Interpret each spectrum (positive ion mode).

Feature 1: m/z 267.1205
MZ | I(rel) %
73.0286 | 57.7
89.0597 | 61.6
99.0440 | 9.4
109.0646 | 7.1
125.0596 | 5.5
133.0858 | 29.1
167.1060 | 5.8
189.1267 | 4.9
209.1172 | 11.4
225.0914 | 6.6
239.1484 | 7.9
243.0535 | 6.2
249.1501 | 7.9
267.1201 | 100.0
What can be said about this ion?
Tentative composition C12H20NaO5+. A better scan would help confirm this. Retention time: 1.7 min.
Peak formulas, by exact mass: 73.0286: C3H5O2+ (loss of C9H15NaO3); 89.0597: C4H9O2+ (loss of C8H11NaO3); 99.0440: C5H7O2+ (loss of C7H13NaO3); 109.0646: C7H9O+ (loss of C5H11NaO4); 125.0596: C7H9O2+ (loss of C5H11NaO3); 133.0858: C6H13O3+ (loss of C6H7NaO2); 167.1060: C10H15O2+ (loss of C2H5NaO3); 209.1172: C12H17O3+ (loss of H3NaO2); 267.1201: C12H20NaO5+ precursor

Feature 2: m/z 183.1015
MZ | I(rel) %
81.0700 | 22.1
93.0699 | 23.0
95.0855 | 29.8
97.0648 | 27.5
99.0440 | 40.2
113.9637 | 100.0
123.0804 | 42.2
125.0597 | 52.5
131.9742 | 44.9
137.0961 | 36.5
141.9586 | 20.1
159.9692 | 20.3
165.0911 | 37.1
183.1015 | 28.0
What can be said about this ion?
The ion is C10H15O3+. A better scan would help confirm this. Retention time: 1.8 min.
Peak formulas, by exact mass: 81.0700: C6H9+ (loss of C4H6O3); 93.0699: C7H9+ (loss of C3H6O3); 95.0855: C7H11+ (loss of C3H4O3); 97.0648: C6H9O+ (loss of C4H6O2); 99.0440: C5H7O2+ (loss of C5H8O); 123.0804: C8H11O+ (loss of C2H4O2); 125.0597: C7H9O2+ (loss of C3H6O); 137.0961: C9H13O+ (loss of CH2O2); 165.0911: C10H13O2+ (loss of H2O); 183.1015: C10H15O3+ precursor

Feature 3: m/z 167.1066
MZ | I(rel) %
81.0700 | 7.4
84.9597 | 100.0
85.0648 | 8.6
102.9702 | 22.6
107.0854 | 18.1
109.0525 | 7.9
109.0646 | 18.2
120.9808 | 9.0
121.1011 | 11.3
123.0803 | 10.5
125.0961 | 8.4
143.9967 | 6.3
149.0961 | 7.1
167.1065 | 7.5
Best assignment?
C10H15O2+; most likely C10H14O2 as [M+H]+. No structure assigned. Retention time: 1.9 min.

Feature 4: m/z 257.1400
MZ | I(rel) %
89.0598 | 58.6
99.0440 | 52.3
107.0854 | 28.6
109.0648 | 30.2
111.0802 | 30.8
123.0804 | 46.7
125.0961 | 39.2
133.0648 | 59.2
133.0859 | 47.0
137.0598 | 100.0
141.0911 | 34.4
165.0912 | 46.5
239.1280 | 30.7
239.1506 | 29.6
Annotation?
C13H21O5+; most likely C13H20O5 as [M+H]+. No structure assigned. Retention time: 1.7 min.
Peak formulas, by exact mass: 89.0598: C4H9O2+ (loss of C9H12O3); 99.0440: C5H7O2+ (loss of C8H14O3); 107.0854: C8H11+ (loss of C5H10O5); 109.0648: C7H9O+ (loss of C6H12O4); 111.0802: C7H11O+ (loss of C6H10O4); 123.0804: C8H11O+ (loss of C5H10O4); 125.0961: C8H13O+ (loss of C5H8O4); 133.0648: C9H9O+ (loss of C4H12O4); 133.0859: C6H13O3+ (loss of C7H8O2); 137.0598: C8H9O2+ (loss of C5H12O3); 141.0911: C8H13O2+ (loss of C5H8O3); 165.0912: C10H13O2+ (loss of C3H8O3); 239.1280: C13H19O4+ (loss of H2O)

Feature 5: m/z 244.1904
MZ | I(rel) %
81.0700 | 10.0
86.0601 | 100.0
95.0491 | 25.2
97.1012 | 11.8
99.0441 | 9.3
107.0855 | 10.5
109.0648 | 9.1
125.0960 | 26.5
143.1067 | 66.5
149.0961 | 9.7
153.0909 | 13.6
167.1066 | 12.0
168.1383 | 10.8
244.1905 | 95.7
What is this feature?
C13H26NO3+; most likely C13H25NO3 as [M+H]+. No structure assigned. Likely class: Carboxylic acids and derivatives. Retention time: 1.7 min.
Peak formulas, by exact mass: 81.0700: C6H9+ (loss of C7H17NO3); 86.0601: C4H8NO+ (loss of C9H18O2); 95.0491: C6H7O+ (loss of C7H19NO2); 97.1012: C7H13+ (loss of C6H13NO3); 99.0441: C5H7O2+ (loss of C8H19NO); 107.0855: C8H11+ (loss of C5H15NO3); 109.0648: C7H9O+ (loss of C6H17NO2); 125.0960: C8H13O+ (loss of C5H13NO2); 143.1067: C8H15O2+ (loss of C5H11NO); 149.0961: C10H13O+ (loss of C3H13NO2); 167.1066: C10H15O2+ (loss of C3H11NO); 168.1383: C10H18NO+ (loss of C3H8O2); 244.1905: C13H26NO3+ precursor

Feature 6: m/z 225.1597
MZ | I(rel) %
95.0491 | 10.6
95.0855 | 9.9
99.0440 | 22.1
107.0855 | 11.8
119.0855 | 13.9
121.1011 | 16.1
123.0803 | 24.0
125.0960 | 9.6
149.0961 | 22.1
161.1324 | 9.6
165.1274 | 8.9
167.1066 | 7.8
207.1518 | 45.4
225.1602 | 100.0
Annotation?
C12H21N2O2+; most likely C12H20N2O2 as [M+H]+. No structure assigned. Retention time: 1.8 min.
Peak formulas, by exact mass: 95.0491: C6H7O+ (loss of C6H14N2O); 95.0855: C7H11+ (loss of C5H10N2O2); 99.0440: C5H7O2+ (loss of C7H14N2); 107.0855: C8H11+ (loss of C4H10N2O2); 119.0855: C9H11+ (loss of C3H10N2O2); 121.1011: C9H13+ (loss of C3H8N2O2); 123.0803: C8H11O+ (loss of C4H10N2O); 125.0960: C8H13O+ (loss of C4H8N2O); 149.0961: C10H13O+ (loss of C2H8N2O); 165.1274: C11H17O+ (loss of CH4N2O); 167.1066: C10H15O2+ (loss of C2H6N2); 225.1602: C12H21N2O2+ precursor

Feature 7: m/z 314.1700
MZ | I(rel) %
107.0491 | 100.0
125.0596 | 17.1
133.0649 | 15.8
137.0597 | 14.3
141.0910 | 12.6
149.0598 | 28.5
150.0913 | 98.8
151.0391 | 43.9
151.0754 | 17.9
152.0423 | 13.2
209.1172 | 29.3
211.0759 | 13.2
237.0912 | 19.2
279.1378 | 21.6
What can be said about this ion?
Unassigned. Retention time: 2.1 min.

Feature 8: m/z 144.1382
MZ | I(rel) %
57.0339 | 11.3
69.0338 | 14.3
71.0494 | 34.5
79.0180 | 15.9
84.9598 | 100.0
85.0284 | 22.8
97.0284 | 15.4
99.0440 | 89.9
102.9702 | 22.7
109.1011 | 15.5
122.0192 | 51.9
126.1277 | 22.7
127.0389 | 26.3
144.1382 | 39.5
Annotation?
C8H18NO+; most likely C8H17NO as [M+H]+. No structure assigned. Much of the strong signal is not assigned to this ion. Retention time: 1.7 min.

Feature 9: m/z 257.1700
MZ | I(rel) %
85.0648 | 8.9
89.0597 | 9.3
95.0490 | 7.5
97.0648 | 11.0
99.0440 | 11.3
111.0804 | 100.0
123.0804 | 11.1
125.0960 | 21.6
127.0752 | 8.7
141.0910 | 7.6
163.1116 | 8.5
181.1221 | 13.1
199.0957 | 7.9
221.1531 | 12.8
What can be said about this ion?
Not annotated. Retention time: 1.9 min.

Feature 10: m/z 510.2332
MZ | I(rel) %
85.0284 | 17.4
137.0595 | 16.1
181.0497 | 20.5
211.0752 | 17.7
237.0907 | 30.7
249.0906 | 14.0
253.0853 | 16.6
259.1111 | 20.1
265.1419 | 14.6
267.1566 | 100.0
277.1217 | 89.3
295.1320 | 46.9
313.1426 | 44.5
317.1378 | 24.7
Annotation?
C25H36NO10+; most likely C25H32O10 as [M+NH4]+. No structure assigned. Retention time: 2.0 min.
Peak formulas, by exact mass: 85.0284: C4H5O2+; 137.0595: C8H9O2+; 181.0497: C9H9O4+; 211.0752: C14H11O2+; 237.0907: C16H13O2+; 249.0906: C17H13O2+; 253.0853: C16H13O3+; 259.1111: C19H15O+; 265.1419: C15H21O4+; 277.1217: C19H17O2+; 313.1426: C19H21O4+ (loss of C6H15NO6); 317.1378: C18H21O5+ (loss of C7H15NO5)

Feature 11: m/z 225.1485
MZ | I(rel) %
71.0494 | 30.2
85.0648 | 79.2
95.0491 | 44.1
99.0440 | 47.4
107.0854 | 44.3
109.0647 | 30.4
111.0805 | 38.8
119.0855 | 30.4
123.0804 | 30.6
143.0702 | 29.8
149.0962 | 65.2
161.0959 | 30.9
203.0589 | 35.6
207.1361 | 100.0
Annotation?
C13H21O3+; most likely C13H20O3 as [M+H]+. No structure assigned. Retention time: 1.6 min.
Peak formulas, by exact mass: 71.0494: C4H7O+ (loss of C9H14O2); 85.0648: C5H9O+ (loss of C8H12O2); 95.0491: C6H7O+ (loss of C7H14O2); 99.0440: C5H7O2+ (loss of C8H14O); 107.0854: C8H11+ (loss of C5H10O3); 109.0647: C7H9O+ (loss of C6H12O2); 111.0805: C7H11O+ (loss of C6H10O2); 119.0855: C9H11+ (loss of C4H10O3); 123.0804: C8H11O+ (loss of C5H10O2); 143.0702: C7H11O3+ (loss of C6H10); 149.0962: C10H13O+ (loss of C3H8O2); 161.0959: C11H13O+ (loss of C2H8O2)

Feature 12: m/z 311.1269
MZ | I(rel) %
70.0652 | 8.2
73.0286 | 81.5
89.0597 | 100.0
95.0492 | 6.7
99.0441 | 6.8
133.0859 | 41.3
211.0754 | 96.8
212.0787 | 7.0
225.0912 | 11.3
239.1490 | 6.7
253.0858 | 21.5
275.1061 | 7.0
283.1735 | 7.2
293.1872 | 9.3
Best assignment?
C19H19O4+; most likely C19H18O4 as [M+H]+. No structure assigned. Retention time: 1.7 min.
Peak formulas, by exact mass: 73.0286: C3H5O2+; 95.0492: C6H7O+; 99.0441: C5H7O2+; 211.0754: C14H11O2+ (loss of C5H8O2); 225.0912: C15H13O2+ (loss of C4H6O2); 253.0858: C16H13O3+ (loss of C3H6O); 275.1061: C19H15O2+ (loss of 2 H2O)

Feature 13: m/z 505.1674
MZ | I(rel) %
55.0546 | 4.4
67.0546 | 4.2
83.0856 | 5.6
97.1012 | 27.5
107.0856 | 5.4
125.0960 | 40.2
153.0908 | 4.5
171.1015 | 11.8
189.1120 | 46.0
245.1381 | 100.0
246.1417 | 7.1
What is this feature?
A weak lead: LPI 9:1;O2, C18H33O14P, [M+H]+. Retention time: 1.7 min.
Peak formulas, by exact mass: 55.0546: C4H7+; 67.0546: C5H7+; 83.0856: C6H11+; 97.1012: C7H13+; 107.0856: C8H11+; 125.0960: C8H13O+; 153.0908: C9H13O2+; 171.1015: C9H15O3+; 189.1120: C9H17O4+; 245.1381: C12H21O5+

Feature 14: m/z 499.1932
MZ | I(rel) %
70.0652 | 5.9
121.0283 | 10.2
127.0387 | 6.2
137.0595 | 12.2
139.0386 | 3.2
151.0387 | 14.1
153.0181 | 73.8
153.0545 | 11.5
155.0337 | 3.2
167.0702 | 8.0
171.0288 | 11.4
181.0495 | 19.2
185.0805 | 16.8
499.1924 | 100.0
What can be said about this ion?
By mass alone: 70.0652 C4H8N+. Tentative formulas, best first: C22H31N2O11+ (score 0.12, explains 100%). Retention time: 2.0 min.

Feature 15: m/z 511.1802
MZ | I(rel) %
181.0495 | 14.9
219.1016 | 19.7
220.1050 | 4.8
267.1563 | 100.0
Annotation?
Tentative composition C24H31O12+. Much of the strong signal is not assigned to this ion. Retention time: 2.2 min.

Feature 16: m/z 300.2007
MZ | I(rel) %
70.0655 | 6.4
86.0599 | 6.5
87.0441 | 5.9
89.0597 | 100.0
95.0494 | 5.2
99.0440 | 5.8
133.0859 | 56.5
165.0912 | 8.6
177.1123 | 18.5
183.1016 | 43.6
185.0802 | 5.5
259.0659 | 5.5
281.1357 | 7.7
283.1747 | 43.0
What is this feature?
[M+NH4]+ of C12H26O7, probably Hexaethylene glycol, OCCOCCOCCOCCOCCOCCO. Likely class: Organooxygen compounds. Retention time: 1.5 min.
Peak formulas, by exact mass: 87.0441: C4H7O2+; 89.0597: C4H9O2+ (*CCOCCO); 95.0494: C6H7O+; 99.0440: C5H7O2+; 133.0859: C6H13O3+ (*CCOCCOCCO); 165.0912: C10H13O2+ (loss of C2H17NO5); 183.1016: C10H15O3+ (loss of C2H15NO4); 283.1747: C12H27O7+ (loss of NH3)
Candidates for C12H26O7 [M+NH4]+, with the chance of each: 88% Hexaethylene glycol, OCCOCCOCCOCCOCCOCCO; 12% not listed

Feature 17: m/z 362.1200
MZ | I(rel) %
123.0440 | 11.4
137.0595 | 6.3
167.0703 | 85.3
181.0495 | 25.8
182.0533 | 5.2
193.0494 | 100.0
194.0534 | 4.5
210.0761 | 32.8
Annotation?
Tentative formulas, best first: C16H21NNaO7+ (score 0.35, explains 93%); C13H20N3O9+ (score 0.30, explains 95%); C14H24N3O4S2+ (score 0.18, explains 97%). Retention time: 1.5 min.

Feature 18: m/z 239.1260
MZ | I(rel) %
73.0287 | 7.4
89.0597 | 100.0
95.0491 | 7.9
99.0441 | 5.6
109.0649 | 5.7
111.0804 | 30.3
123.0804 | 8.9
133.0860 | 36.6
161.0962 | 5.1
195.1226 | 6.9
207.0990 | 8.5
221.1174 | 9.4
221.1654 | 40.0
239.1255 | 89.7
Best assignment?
By mass alone: 89.0597 C4H9O2+, 73.0287 C3H5O2+. Retention time: 2.0 min.

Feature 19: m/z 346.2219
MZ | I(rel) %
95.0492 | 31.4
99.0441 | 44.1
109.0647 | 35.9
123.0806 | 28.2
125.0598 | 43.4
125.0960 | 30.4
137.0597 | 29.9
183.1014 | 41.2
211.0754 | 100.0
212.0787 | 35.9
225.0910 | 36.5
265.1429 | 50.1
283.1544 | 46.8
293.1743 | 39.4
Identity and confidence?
Tentative composition C17H32NO6+. A better scan would help confirm this. Retention time: 2.1 min.
Peak formulas, by exact mass: 95.0492: C6H7O+; 99.0441: C5H7O2+; 109.0647: C7H9O+; 123.0806: C8H11O+; 125.0598: C7H9O2+; 125.0960: C8H13O+; 137.0597: C8H9O2+; 183.1014: C10H15O3+ (loss of C7H17NO3); 265.1429: C15H21O4+ (loss of C2H11NO2); 283.1544: C15H23O5+ (loss of C2H9NO); 293.1743: C17H25O4+ (loss of 2 H2O + NH3)

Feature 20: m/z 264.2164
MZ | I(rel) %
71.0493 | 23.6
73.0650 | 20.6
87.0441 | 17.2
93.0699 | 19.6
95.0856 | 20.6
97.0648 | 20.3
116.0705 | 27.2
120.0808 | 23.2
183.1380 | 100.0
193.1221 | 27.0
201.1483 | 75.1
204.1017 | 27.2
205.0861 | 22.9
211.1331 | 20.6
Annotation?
Tentative composition C13H30NO4+. Retention time: 1.8 min.
Peak formulas, by exact mass: 71.0493: C4H7O+ (loss of C9H23NO3); 73.0650: C4H9O+ (loss of C9H21NO3); 87.0441: C4H7O2+ (loss of C9H23NO2); 93.0699: C7H9+ (loss of C6H21NO4); 95.0856: C7H11+ (loss of C6H19NO4); 97.0648: C6H9O+ (loss of C7H21NO3); 183.1380: C11H19O2+ (loss of C2H11NO2); 201.1483: C11H21O3+ (loss of C2H9NO)

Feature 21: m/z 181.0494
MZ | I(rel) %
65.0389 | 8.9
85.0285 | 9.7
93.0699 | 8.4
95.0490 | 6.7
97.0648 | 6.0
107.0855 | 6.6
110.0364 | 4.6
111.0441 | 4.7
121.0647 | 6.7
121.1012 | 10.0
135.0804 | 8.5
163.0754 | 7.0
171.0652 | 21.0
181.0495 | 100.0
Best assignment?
[M+H-H2O]+ of C9H10O5; best candidate, uncertain: Syringic acid, COc1cc(C(=O)O)cc(OC)c1O. Retention time: 2.1 min.
Peak formulas, by exact mass: 65.0389: C5H5+ (loss of C4H4O4); 85.0285: C4H5O2+ (loss of C5H4O2); 93.0699: C7H9+ (loss of C2O4); 95.0490: C6H7O+ (loss of C3H2O3); 97.0648: C6H9O+ (loss of C3O3); 110.0364: C6H6O2+•; 111.0441: C6H7O2+ (loss of C3H2O2); 181.0495: C9H9O4+ precursor
Candidates for C9H10O5 [M+H-H2O]+, with the chance of each: 56% Syringic acid, COc1cc(C(=O)O)cc(OC)c1O; 5% 3-Hydroxy-4,5-dimethoxybenzoic acid, COc1cc(C(=O)O)cc(O)c1OC; 39% not listed

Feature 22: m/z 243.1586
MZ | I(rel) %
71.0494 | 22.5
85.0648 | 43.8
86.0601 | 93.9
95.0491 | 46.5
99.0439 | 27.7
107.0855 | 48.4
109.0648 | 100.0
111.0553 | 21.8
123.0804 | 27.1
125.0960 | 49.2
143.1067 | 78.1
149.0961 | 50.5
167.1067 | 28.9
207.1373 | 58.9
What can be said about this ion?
C13H23O4+; most likely C13H22O4 as [M+H]+. No structure assigned. Retention time: 1.6 min.
Peak formulas, by exact mass: 71.0494: C4H7O+ (loss of C9H16O3); 85.0648: C5H9O+ (loss of C8H14O3); 95.0491: C6H7O+ (loss of C7H16O3); 99.0439: C5H7O2+ (loss of C8H16O2); 107.0855: C8H11+ (loss of C5H12O4); 109.0648: C7H9O+ (loss of C6H14O3); 123.0804: C8H11O+ (loss of C5H12O3); 125.0960: C8H13O+ (loss of C5H10O3); 143.1067: C8H15O2+ (loss of C5H8O2); 149.0961: C10H13O+ (loss of C3H10O3); 167.1067: C10H15O2+ (loss of C3H8O2); 207.1373: C13H19O2+ (loss of 2 H2O)

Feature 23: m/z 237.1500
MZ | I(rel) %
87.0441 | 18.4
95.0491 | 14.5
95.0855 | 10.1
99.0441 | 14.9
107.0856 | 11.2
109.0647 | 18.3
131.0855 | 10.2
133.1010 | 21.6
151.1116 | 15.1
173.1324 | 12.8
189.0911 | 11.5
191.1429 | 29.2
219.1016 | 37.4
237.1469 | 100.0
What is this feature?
C14H21O3+; most likely C14H20O3 as [M+H]+. No structure assigned. Retention time: 2.1 min.
Peak formulas, by exact mass: 87.0441: C4H7O2+ (loss of C10H14O); 95.0491: C6H7O+ (loss of C8H14O2); 95.0855: C7H11+ (loss of C7H10O3); 99.0441: C5H7O2+ (loss of C9H14O); 107.0856: C8H11+ (loss of C6H10O3); 109.0647: C7H9O+ (loss of C7H12O2); 131.0855: C10H11+ (loss of C4H10O3); 133.1010: C10H13+ (loss of C4H8O3); 151.1116: C10H15O+ (loss of C4H6O2); 173.1324: C13H17+ (loss of CH2O2 + H2O); 189.0911: C12H13O2+ (loss of C2H8O); 191.1429: C13H19O+ (loss of CH2O2); 237.1469: C14H21O3+ precursor

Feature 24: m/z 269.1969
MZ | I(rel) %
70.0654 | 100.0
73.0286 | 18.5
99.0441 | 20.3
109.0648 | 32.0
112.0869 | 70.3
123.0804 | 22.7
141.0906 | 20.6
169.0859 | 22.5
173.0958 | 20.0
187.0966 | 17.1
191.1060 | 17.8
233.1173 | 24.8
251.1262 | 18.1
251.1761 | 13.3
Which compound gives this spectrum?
Tentative composition C13H25N4O2+. A better scan would help confirm this. Retention time: 1.9 min.
Peak formulas, by exact mass: 70.0654: C4H8N+ (loss of C9H17N3O2); 73.0286: C3H5O2+ (loss of C10H20N4); 99.0441: C5H7O2+ (loss of C8H18N4); 109.0648: C7H9O+ (loss of C6H16N4O); 112.0869: C5H10N3+ (loss of C8H15NO2); 123.0804: C8H11O+ (loss of C5H14N4O); 141.0906: C8H13O2+ (loss of C5H12N4); 191.1060: C10H13N3O+•

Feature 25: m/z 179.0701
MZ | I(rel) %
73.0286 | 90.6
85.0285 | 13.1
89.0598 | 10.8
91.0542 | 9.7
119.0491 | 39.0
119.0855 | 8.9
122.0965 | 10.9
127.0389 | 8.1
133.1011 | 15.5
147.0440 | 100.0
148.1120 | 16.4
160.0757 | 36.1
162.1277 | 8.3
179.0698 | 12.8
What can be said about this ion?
C10H11O3+; most likely C10H10O3 as [M+H]+. No structure assigned. Retention time: 1.6 min.
Peak formulas, by exact mass: 73.0286: C3H5O2+ (loss of C7H6O); 85.0285: C4H5O2+ (loss of C6H6O); 91.0542: C7H7+ (loss of C3H4O3); 119.0491: C8H7O+ (loss of C2H4O2); 127.0389: C6H7O3+ (loss of C4H4); 147.0440: C9H7O2+ (loss of CH4O); 179.0698: C10H11O3+ precursor

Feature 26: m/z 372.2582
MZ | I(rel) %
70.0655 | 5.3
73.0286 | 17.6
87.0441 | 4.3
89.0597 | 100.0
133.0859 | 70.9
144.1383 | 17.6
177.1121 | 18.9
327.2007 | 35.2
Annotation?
C16H38NO8+; most likely C16H34O8 as [M+NH4]+. No structure assigned. Retention time: 1.7 min.
Peak formulas, by exact mass: 73.0286: C3H5O2+; 87.0441: C4H7O2+; 89.0597: C4H9O2+; 133.0859: C6H13O3+; 177.1121: C8H17O4+ (loss of C8H21NO4); 327.2007: C14H31O8+ (loss of C2H7N)
Candidates for C16H34O8 [M+NH4]+, with the chance of each: 30% CCOCCOCCOCCOCCOCCOCCOCCO; 5% CCC(O)COCCOCCOCCOCCOCCOCCO; 65% not listed

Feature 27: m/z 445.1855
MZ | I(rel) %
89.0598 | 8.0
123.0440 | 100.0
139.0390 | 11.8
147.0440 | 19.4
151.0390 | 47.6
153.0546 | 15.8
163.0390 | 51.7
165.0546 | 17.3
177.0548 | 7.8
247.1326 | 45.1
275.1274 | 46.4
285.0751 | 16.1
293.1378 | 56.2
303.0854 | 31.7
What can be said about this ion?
C24H29O8+; most likely C24H28O8 as [M+H]+. No structure assigned. Likely class: Flavonoids. Retention time: 2.1 min.
Peak formulas, by exact mass: 89.0598: C4H9O2+; 123.0440: C7H7O2+; 139.0390: C7H7O3+; 147.0440: C9H7O2+; 151.0390: C8H7O3+; 153.0546: C8H9O3+; 163.0390: C9H7O3+; 165.0546: C9H9O3+; 177.0548: C10H9O3+; 247.1326: C15H19O3+ (loss of C9H10O5); 275.1274: C16H19O4+ (loss of C8H10O4); 285.0751: C16H13O5+ (loss of C8H16O3); 293.1378: C16H21O5+ (loss of C8H8O3); 303.0854: C16H15O6+ (loss of C8H14O2)

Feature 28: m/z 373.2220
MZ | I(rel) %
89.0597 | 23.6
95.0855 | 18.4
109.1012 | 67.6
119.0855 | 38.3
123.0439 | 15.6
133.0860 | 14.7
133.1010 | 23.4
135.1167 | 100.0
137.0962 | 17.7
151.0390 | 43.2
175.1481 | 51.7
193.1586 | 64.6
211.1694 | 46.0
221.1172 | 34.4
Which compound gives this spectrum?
C19H33O7+; most likely C19H32O7 as [M+H]+. No structure assigned. Likely class: Fatty Acyls. Retention time: 2.2 min.
Peak formulas, by exact mass: 89.0597: C4H9O2+; 95.0855: C7H11+; 109.1012: C8H13+; 119.0855: C9H11+; 123.0439: C7H7O2+; 133.0860: C6H13O3+; 133.1010: C10H13+; 135.1167: C10H15+; 137.0962: C9H13O+; 151.0390: C8H7O3+; 175.1481: C13H19+ (loss of C6H14O7); 193.1586: C13H21O+ (loss of C6H12O6); 211.1694: C13H23O2+ (loss of C6H10O5)
Candidates for C19H32O7 [M+H]+, with the chance of each: 12% CC1=CC(=O)CC(C)(C)C1CCC(C)OC1OC(CO)C(O)C(O)C1O; 88% not listed

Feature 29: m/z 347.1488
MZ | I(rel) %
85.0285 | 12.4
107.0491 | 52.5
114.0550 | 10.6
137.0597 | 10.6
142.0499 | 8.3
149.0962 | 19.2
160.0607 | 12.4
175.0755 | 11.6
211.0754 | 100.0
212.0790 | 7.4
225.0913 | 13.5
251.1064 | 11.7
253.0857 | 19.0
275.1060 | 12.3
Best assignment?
[M+H]+ of C19H22O6; a weak lead is Oc1ccc2cc1-c1cc(ccc1O)CC(O)C(O)CC(O)C(O)C2 or something close to it. Retention time: 1.9 min.
Peak formulas, by exact mass: 85.0285: C4H5O2+; 107.0491: C7H7O+; 137.0597: C8H9O2+; 149.0962: C10H13O+ (loss of C9H10O5); 175.0755: C11H11O2+ (loss of C8H12O4); 211.0754: C14H11O2+ (loss of C5H12O4); 225.0913: C15H13O2+ (loss of C4H10O4); 251.1064: C17H15O2+ (loss of C2H8O4); 253.0857: C16H13O3+ (loss of C3H10O3); 275.1060: C19H15O2+ (loss of H8O4)
Candidates for C19H22O6 [M+H]+, with the chance of each: 35% Oc1ccc2cc1-c1cc(ccc1O)CC(O)C(O)CC(O)C(O)C2; 10% Oc1ccc2cc1-c1cc(ccc1O)CC(O)C(O)C(O)CC(O)C2; 55% not listed

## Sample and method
Source given for the study: environmental samples
Instrument: Q Exactive
Preparation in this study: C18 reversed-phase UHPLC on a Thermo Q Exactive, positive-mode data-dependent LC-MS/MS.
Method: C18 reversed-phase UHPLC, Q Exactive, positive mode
Data set: EMP 500 Metabolomics
